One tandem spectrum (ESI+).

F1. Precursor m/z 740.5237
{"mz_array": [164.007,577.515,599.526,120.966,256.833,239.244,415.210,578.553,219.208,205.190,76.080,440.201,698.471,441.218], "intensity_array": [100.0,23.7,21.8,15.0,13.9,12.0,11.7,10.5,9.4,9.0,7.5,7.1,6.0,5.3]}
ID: Ion formula probably C39H76NNaO8P+. Eluted at 7.6 min.
Fragment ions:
- m/z 164.007 C2H8NNaO4P+
- m/z 698.471 C36H70NNaO8P+

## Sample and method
Species: Pseudomonas aeruginosa
Acquired on: microTOF LC
Genotype: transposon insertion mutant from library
Strain: PA14
Extract: ethyl acetate/methanol
Title: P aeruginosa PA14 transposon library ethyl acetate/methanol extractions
